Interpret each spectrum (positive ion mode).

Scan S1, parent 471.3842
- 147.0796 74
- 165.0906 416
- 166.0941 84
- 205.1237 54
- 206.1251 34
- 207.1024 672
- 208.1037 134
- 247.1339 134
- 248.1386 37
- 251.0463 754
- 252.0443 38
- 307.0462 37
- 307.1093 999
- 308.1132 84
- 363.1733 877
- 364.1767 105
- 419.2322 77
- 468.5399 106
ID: Likely formula C31H50O3 ([M+H]+, ion C31H51O3+). Some main peaks are unassigned, so the spectrum may be mixed. Observed at 628 s.

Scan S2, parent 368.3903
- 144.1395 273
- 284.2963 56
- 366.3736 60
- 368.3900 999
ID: Ion formula C24H50NO+; adduct and structure open. A better scan would help confirm this. Observed at 621 s.

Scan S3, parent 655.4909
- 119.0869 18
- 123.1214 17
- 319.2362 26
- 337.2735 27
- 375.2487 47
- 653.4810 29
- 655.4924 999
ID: Best ion formula, uncertain: C39H68NaO6+. A better scan would help confirm this. Observed at 626 s.

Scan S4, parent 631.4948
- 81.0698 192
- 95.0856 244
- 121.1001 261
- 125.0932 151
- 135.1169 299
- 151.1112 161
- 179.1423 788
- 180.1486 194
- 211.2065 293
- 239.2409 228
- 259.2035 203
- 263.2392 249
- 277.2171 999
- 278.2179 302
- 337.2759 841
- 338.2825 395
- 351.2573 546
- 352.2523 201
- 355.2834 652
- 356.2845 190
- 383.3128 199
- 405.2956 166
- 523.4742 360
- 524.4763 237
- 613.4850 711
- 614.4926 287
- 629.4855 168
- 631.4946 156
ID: Best ion formula, uncertain: C39H67O6+. Observed at 633 s.
Peaks: 631.4946 C39H67O6+ (precursor); 614.4926 C39H66O5+•; 613.4850 C39H65O5+ (loss of H2O); 523.4742 C33H63O4+; 355.2834 C21H39O4+; 337.2759 C21H37O3+; 277.2171 C18H29O2+; 211.2065 C14H27O+; 179.1423 C12H19O+; 151.1112 C10H15O+; 135.1169 C10H15+; 95.0856 C7H11+; 81.0698 C6H9+

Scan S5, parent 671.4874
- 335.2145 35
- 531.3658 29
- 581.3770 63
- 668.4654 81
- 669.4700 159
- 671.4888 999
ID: Best ion formula, uncertain: C39H68NaO7+. Observed at 605 s.

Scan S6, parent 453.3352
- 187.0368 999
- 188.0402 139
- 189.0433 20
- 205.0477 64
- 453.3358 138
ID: Best ion formula, uncertain: C28H46NaO3+. Estimated probability 0.58. Observed at 639 s.
Possible structures for C28H46O3 [M+Na]+ (probability): Cc1c(O)cc2c(c1C=O)OC(C)(CCCC(C)CCCC(C)CCCC(C)C)CC2 0.11; Cc1cc(O)c(C=O)c2c1OC(C)(CCCC(C)CCCC(C)CCCC(C)C)CC2 0.10; CC(=O)c1c(O)ccc2c1OC(C)(CCCC(C)CCCC(C)CCCC(C)C)CC2 0.06; CC(=O)c1cc2c(cc1O)OC(C)(CCCC(C)CCCC(C)CCCC(C)C)CC2 0.04; not listed 0.69
Peaks: 453.3358 C28H46NaO3+ (precursor); 187.0368 C9H8NaO3+

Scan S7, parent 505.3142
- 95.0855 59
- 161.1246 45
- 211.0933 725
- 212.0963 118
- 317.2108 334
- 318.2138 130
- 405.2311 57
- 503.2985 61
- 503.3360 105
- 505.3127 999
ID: Best ion formula, uncertain: C27H46NaO7+. Estimated probability 0.87. Observed at 453 s.
Peaks: 505.3127 C27H46NaO7+ (precursor); 211.0933 C9H16NaO4+; 95.0855 C7H11+

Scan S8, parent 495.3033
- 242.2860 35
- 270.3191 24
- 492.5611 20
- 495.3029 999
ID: Ion formula C29H45NaO3P+; adduct and structure open. Another ion of the same compound would help confirm this. Observed at 588 s.

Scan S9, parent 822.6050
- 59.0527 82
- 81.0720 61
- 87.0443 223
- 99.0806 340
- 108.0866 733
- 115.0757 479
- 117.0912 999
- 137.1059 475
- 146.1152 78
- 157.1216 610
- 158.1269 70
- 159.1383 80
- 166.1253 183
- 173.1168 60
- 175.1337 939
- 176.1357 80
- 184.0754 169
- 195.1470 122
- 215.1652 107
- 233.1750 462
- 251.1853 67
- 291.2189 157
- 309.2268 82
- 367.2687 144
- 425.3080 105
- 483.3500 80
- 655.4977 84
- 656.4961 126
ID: Fragments with one fitting formula: 159.1383 C9H19O2+, 117.0912 C6H13O2+, 115.0757 C6H11O2+, 99.0806 C6H11O+, 87.0443 C4H7O2+. Formula: undetermined. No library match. Observed at 628 s.

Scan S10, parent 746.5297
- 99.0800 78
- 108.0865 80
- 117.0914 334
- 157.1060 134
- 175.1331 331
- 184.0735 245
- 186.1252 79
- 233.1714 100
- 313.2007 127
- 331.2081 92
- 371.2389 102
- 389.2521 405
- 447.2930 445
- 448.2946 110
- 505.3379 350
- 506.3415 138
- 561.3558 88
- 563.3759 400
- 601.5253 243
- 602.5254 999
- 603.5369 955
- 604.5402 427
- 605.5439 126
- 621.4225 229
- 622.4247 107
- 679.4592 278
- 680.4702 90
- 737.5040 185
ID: Fragments with one fitting formula: 117.0914 C6H13O2+. Formula: undetermined. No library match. Observed at 593 s.

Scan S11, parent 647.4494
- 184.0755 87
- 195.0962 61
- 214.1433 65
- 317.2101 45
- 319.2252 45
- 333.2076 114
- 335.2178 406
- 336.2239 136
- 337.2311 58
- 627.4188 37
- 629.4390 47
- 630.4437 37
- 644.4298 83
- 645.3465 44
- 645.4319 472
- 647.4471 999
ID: Best ion formula, uncertain: C36H64NaO8+. The call may need more than this one scan. Observed at 469 s.

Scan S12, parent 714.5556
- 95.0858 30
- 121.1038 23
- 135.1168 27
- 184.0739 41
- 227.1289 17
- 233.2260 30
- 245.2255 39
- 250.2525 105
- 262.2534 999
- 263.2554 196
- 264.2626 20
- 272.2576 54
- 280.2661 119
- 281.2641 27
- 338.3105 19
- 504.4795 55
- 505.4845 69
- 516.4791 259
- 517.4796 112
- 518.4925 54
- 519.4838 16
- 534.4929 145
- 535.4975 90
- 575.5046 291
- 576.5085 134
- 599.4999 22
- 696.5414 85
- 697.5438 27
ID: A weak lead: HexCer 34:2;O3, C40H75NO9, [M+H]+. Estimated probability 0.54. Observed at 600 s.
Peaks: 696.5414 C40H74NO8+ (loss of H2O); 575.5046 C37H67O4+; 518.4925 C34H64NO2+; 516.4791 C34H62NO2+; 504.4795 C33H62NO2+; 272.2576 C16H34NO2+; 262.2534 C18H32N+; 250.2525 C17H32N+

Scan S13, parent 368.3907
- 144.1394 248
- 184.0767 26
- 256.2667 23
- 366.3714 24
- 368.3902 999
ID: Best ion formula, uncertain: C24H50NO+. Estimated probability 0.51. Observed at 619 s.
Possible structures for C24H50NO [M]+ (probability): cethexonium, CCCCCCCCCCCCCCCC[N+](C)(C)C1CCCCC1O 0.30; not listed 0.70
Peaks: 368.3902 C24H50NO+ (precursor); 144.1394 C8H18NO+

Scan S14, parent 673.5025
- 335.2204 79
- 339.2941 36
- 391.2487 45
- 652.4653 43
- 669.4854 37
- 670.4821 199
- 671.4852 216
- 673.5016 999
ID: Best ion formula, uncertain: C39H70NaO7+. Another ion of the same compound would help confirm this. Observed at 625 s.

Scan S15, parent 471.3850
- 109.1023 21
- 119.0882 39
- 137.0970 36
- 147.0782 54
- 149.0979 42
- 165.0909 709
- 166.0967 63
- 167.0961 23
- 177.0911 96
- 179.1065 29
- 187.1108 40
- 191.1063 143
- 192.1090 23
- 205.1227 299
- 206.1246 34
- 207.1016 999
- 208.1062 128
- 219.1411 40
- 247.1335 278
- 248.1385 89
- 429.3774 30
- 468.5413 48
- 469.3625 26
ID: Likely formula C31H50O3 ([M+H]+, ion C31H51O3+). Estimated probability 0.73. Observed at 634 s.
Possible structures for C31H50O3 [M+H]+ (probability): CCCCCCCCCCCCCC=CCC1(C)CCc2c(C)c(OC(C)=O)c(C)c(C)c2O1 0.10; CC(=O)Oc1c(C)c(C)c2c(c1C)CCC(C)(C=CCC(C)CCCC(C)CCCC(C)C)O2 (in silico) 0.08; not listed 0.82
Peaks: 247.1335 C15H19O3+; 207.1016 C12H15O3+; 205.1227 C13H17O2+; 191.1063 C12H15O2+; 177.0911 C11H13O2+; 165.0909 C10H13O2+

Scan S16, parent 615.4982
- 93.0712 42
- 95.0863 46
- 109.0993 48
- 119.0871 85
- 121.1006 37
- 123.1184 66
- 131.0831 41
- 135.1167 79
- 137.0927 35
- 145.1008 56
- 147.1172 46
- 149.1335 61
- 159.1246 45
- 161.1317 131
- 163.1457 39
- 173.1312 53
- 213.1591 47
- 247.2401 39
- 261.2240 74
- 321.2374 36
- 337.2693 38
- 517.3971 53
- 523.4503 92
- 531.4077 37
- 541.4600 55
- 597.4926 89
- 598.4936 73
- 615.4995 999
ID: Best ion formula, uncertain: C39H67O5+. Observed at 624 s.

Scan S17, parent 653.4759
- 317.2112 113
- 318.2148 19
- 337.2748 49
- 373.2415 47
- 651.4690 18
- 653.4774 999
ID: Best ion formula, uncertain: C39H66NaO6+. Observed at 632 s.
Peaks: 653.4774 C39H66NaO6+ (precursor); 337.2748 C21H37O3+; 317.2112 C20H29O3+

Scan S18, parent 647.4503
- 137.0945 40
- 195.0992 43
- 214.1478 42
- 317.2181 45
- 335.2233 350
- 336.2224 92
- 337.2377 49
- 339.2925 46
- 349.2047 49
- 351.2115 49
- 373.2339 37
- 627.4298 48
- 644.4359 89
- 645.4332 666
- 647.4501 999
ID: Best ion formula, uncertain: C36H64NaO8+. The call may need more than this one scan. Observed at 471 s.

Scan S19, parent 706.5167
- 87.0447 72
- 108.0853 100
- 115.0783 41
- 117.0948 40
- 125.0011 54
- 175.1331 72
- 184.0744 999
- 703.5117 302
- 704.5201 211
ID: Best ion formula, uncertain: C41H73NO6P+. Another ion of the same compound would help confirm this. Estimated probability 0.52. Observed at 580 s.
Peaks: 184.0744 C5H15NO4P+; 175.1331 C9H19O3+; 87.0447 C4H7O2+

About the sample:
Source given for the study: food metagenome
Mass spectrometer: maXis
Study design: Grain, plant, animal-feed and complex food samples from the Global FoodOmics project were profiled by untargeted LC-MS/MS. The design is a survey of many different foods with no intervention.
Sample metadata: method: C18 RP-UHPLC, positive mode LC-MS/MS, Bruker maXis Impact; extract: ethanol
Project: GFOP - Food - Plate22 grain complex
MassIVE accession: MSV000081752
